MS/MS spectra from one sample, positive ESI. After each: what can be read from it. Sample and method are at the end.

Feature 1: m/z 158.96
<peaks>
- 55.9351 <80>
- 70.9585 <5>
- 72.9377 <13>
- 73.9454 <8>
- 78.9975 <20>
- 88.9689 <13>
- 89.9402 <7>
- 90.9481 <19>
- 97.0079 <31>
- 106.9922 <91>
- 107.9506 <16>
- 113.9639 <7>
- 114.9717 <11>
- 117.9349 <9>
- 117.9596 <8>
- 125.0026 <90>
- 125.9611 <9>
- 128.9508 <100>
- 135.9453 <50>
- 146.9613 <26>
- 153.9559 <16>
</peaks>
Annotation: Reads as inorganic or metal-containing ion. Confidence 0.80. RT 2.0 min.

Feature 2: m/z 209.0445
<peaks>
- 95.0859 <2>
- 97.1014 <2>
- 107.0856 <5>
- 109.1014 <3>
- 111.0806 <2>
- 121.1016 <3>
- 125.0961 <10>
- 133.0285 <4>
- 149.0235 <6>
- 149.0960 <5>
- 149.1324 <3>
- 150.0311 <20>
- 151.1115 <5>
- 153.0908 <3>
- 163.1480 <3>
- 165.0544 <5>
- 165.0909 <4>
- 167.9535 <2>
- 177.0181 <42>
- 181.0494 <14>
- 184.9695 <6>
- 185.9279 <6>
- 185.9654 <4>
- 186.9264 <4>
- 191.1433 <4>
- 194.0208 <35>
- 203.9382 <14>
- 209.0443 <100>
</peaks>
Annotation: No formula scored well. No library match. RT 2.0 min.

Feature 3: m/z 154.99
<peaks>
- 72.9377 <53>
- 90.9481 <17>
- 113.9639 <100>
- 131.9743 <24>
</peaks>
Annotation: Reads as inorganic or metal-containing ion. Confidence 0.80. RT 2.0 min.

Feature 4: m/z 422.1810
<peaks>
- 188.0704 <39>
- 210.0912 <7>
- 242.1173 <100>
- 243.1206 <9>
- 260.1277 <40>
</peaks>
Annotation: No formula scored well. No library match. RT 2.0 min.

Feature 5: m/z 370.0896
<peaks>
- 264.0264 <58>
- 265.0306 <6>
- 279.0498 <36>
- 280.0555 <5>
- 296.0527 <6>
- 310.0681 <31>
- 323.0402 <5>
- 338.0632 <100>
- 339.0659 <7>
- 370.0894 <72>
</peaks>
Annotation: No formula scored well. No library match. RT 2.0 min.

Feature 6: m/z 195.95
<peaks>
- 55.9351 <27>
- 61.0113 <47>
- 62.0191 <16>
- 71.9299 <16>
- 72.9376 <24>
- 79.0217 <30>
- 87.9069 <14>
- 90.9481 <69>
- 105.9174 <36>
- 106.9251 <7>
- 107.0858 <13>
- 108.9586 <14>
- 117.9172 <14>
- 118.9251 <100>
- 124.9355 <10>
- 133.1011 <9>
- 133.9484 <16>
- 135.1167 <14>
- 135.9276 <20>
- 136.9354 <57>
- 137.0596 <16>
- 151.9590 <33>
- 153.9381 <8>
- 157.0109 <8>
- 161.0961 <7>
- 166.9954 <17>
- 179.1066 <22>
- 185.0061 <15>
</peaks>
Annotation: Reads as inorganic or metal-containing ion. Confidence 0.80. RT 2.1 min.

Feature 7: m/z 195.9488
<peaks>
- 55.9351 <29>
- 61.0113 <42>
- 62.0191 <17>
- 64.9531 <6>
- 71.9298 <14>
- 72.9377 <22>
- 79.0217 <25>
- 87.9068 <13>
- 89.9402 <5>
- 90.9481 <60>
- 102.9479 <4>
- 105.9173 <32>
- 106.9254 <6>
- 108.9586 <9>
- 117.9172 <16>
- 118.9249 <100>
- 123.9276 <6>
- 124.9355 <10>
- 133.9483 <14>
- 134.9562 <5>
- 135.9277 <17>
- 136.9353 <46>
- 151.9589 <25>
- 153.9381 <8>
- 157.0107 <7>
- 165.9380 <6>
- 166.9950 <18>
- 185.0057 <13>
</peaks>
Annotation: Reads as inorganic or metal-containing ion. Confidence 0.80. RT 1.9 min.

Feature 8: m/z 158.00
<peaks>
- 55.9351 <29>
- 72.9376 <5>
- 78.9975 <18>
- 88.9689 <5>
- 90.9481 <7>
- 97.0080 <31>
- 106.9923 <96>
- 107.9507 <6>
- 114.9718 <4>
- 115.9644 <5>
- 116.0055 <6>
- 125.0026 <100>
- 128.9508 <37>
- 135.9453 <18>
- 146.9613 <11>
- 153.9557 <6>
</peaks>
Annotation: Reads as inorganic or metal-containing ion. Confidence 0.80. RT 2.0 min.

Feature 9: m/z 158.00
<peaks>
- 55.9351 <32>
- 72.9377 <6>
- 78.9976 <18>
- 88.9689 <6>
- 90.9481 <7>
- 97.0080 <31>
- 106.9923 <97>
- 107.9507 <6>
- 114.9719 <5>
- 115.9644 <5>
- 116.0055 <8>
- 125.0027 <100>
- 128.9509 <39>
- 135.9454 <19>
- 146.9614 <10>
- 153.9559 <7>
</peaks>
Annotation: Reads as inorganic or metal-containing ion. Confidence 0.80. RT 2.0 min.

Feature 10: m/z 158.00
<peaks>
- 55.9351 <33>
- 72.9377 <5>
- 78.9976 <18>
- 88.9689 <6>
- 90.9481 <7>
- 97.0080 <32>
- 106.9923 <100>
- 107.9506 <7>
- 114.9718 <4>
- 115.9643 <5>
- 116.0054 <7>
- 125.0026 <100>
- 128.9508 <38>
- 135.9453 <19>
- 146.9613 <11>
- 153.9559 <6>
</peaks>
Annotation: Reads as inorganic or metal-containing ion. Confidence 0.80. RT 2.1 min.

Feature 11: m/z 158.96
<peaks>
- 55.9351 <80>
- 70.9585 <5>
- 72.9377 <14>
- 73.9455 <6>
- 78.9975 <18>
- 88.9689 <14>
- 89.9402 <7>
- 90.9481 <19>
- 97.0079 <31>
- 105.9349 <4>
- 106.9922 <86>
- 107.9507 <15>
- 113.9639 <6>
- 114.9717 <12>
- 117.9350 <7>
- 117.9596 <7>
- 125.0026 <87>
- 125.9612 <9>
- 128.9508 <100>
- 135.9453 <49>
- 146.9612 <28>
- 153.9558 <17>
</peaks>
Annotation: Reads as inorganic or metal-containing ion. Confidence 0.80. RT 2.0 min.

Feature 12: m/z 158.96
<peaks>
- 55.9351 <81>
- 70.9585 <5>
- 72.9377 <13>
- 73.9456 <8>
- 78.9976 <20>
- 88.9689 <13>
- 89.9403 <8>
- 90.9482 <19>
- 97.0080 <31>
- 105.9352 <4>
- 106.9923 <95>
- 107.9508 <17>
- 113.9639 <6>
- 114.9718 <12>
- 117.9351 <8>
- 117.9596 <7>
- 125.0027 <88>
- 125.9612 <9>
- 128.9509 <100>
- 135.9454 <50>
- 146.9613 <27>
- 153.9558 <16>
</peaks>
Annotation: Reads as inorganic or metal-containing ion. Confidence 0.80. RT 2.1 min.

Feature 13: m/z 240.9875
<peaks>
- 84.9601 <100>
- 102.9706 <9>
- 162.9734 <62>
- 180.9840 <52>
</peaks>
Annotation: Reads as inorganic or metal-containing ion. Confidence 0.80. RT 1.9 min.

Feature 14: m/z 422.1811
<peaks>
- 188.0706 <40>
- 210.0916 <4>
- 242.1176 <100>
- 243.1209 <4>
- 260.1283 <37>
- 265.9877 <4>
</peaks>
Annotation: No formula scored well. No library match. RT 2.0 min.

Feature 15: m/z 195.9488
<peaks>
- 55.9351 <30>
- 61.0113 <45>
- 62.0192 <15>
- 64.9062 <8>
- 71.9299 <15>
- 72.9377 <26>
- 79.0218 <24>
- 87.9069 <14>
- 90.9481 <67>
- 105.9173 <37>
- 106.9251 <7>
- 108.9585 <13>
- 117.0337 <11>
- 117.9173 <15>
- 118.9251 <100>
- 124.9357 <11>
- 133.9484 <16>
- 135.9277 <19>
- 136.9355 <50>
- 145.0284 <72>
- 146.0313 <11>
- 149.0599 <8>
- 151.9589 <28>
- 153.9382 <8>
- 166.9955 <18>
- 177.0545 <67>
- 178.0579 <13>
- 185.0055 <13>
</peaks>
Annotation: Reads as iron adduct ion (FeC4H4N4S+). Confidence 0.97. RT 2.0 min.

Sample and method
Species: Euphorbiaceae
MS platform: Q-Exactive Plus
Study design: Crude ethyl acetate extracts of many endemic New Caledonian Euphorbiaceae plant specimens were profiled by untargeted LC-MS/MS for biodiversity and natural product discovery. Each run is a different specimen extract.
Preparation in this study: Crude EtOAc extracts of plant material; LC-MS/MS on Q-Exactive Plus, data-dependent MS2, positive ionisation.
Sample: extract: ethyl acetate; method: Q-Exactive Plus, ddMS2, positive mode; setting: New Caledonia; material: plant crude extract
Data set: New Caledonian Euphorbiaceae part2
Repository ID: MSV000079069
